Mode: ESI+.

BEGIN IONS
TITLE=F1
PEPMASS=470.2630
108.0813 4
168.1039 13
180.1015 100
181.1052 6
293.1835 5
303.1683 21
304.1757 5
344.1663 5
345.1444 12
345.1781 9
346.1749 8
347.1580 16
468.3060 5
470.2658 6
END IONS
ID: C26H36N3O5+; most likely C26H35N3O5 as [M+H]+. No structure assigned. Confidence 0.75. tR 5.3 min.
Annotated peaks: 470.2658 precursor; 347.1580 C18H23N2O5+; 346.1749 C18H24N3O4+; 345.1444 C18H21N2O5+; 344.1663 C23H22NO2+; 303.1683 C17H23N2O3+; 180.1015 C10H14NO2+; 108.0813 C7H10N+

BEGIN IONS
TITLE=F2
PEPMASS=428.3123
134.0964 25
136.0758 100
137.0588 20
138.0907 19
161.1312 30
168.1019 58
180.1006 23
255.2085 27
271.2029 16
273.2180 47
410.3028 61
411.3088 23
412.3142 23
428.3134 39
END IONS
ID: Precursor loses H2O to 410.3028. By mass alone: 134.0964 C9H12N+. Formula candidates: C25H43NNaO3+ (79% of fragment height); C22H42N3O5+ (79% of fragment height). tR 5.8 min.

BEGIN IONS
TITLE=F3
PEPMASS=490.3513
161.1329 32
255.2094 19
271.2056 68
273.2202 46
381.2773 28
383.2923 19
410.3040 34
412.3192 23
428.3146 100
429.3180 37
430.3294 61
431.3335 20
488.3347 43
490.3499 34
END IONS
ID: C29H48NO5+; most likely C29H47NO5 as [M+H]+. No structure assigned. Likely class: Steroids and steroid derivatives. Confidence 0.88. tR 6.3 min.
Annotated peaks: 490.3499 precursor; 430.3294 C27H44NO3+ (loss of C2H4O2); 428.3146 C27H42NO3+ (loss of C2H6O2); 412.3192 C27H42NO2+ (loss of C2H6O3); 410.3040 C27H40NO2+ (loss of C2H8O3); 383.2923 C26H39O2+; 381.2773 C26H37O2+; 273.2202 C19H29O+; 271.2056 C19H27O+; 255.2094 C19H27+; 161.1329 C12H17+
Candidates for C29H47NO5 [M+H]+, with the chance of each: CC(=O)OC1CC(CO)CNC12OC1CC3C4CCC5CC(O)CCC5(C)C4CCC3(C)C1C2C (in silico), p=10%; CC(=O)OC1CCC2(C)C(CCC3C2CCC2(C)C3CC3OC4(NCC(CO)CC4O)C(C)C32)C1 (in silico), p=3%; not listed, p=87%

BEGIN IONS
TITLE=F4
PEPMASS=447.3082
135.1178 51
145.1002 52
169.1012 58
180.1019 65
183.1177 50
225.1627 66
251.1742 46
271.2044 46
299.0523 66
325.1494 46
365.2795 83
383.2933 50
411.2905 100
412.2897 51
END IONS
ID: Composition C27H43O5+; not identified further. Much of the strong signal is not assigned to this ion. tR 6.7 min.

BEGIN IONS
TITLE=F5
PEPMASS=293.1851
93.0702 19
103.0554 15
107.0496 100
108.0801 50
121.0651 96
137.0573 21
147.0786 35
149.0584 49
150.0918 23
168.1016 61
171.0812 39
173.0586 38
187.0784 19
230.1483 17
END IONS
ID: C16H25N2O3+; most likely C16H24N2O3 as [M+H]+. No structure assigned. Confidence 0.83. tR 6.8 min.
Annotated peaks: 168.1016 C9H14NO2+; 150.0918 C9H12NO+; 121.0651 C8H9O+; 108.0801 C7H10N+; 107.0496 C7H7O+; 93.0702 C7H9+

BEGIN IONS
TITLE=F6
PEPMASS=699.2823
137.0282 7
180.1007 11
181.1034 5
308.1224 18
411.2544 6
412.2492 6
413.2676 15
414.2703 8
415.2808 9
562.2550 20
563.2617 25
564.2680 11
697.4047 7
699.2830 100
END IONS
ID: No annotation. tR 7.3 min.

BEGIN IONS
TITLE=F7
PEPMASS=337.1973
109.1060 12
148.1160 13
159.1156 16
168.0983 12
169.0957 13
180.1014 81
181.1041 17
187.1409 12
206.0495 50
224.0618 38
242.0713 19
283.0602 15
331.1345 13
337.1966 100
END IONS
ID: Unknown. tR 7.4 min.

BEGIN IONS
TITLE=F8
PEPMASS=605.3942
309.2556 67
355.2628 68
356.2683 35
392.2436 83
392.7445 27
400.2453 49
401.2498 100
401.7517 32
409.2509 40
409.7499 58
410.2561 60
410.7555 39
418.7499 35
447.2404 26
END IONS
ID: No confident match or formula. tR 7.5 min.

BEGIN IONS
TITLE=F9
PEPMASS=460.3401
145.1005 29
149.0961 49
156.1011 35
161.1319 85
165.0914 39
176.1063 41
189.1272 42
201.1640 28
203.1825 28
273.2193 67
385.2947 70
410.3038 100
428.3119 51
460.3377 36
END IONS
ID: Best ion formula, uncertain: C28H46NO4+. Confidence 0.68. tR 7.7 min.
Annotated peaks: 460.3377 precursor; 410.3038 C27H40NO2+ (loss of CH6O2); 385.2947 C25H39NO2+•; 273.2193 C19H29O+; 201.1640 C15H21+; 189.1272 C13H17O+; 176.1063 C11H14NO+; 165.0914 C10H13O2+; 161.1319 C12H17+; 156.1011 C8H14NO2+; 149.0961 C10H13O+; 145.1005 C11H13+

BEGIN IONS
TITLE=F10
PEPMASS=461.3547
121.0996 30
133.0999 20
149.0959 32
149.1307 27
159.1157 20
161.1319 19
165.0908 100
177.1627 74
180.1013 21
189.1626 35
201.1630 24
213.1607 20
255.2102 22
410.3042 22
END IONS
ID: By mass alone: 161.1319 C12H17+. tR 7.8 min.

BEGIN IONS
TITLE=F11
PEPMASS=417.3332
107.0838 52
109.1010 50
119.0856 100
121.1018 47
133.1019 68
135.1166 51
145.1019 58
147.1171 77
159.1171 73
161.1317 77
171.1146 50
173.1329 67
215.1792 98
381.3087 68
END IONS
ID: Composition C27H45O3+; not identified further. A better scan would help confirm this. Confidence 0.98. tR 7.8 min.
Annotated peaks: 215.1792 C16H23+; 173.1329 C13H17+; 161.1317 C12H17+; 159.1171 C12H15+; 147.1171 C11H15+; 145.1019 C11H13+; 135.1166 C10H15+; 133.1019 C10H13+; 121.1018 C9H13+; 119.0856 C9H11+; 109.1010 C8H13+

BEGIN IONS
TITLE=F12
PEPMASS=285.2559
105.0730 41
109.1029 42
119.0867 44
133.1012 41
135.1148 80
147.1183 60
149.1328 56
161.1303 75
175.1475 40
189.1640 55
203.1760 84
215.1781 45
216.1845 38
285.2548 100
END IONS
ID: By mass alone: 149.1328 C11H17+, 133.1012 C10H13+. tR 8.0 min.

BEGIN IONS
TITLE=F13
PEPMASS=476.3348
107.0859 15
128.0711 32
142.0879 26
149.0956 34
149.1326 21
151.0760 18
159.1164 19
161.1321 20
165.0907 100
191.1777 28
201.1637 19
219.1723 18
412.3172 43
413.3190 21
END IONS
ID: Best ion formula, uncertain: C28H46NO5+. Confidence 0.59. tR 8.2 min.
Annotated peaks: 201.1637 C15H21+; 165.0907 C10H13O2+; 161.1321 C12H17+; 159.1164 C12H15+; 151.0760 C9H11O2+; 149.1326 C11H17+; 149.0956 C10H13O+; 128.0711 C6H10NO2+; 107.0859 C8H11+

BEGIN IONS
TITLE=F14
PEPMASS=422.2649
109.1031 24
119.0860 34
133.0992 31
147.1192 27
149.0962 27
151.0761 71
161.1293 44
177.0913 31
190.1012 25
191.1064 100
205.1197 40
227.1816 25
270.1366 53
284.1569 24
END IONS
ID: Best ion formula, uncertain: C20H41NO6P+. A better scan would help confirm this. tR 8.3 min.

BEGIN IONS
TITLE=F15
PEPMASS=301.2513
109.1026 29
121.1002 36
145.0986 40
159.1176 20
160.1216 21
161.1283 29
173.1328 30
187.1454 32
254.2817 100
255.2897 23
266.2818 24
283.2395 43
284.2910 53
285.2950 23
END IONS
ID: Best ion formula, uncertain: C21H33O+. Much of the strong signal is not assigned to this ion. tR 8.3 min.

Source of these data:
Species: Homo sapiens
Instrument: maXis
Study design: Human gastrointestinal mucosal biopsies and stool were profiled by untargeted LC-MS metabolomics. Aqueous and organic extraction fractions were measured separately.
Run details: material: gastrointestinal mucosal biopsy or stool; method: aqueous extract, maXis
Project: Human dataset
MassIVE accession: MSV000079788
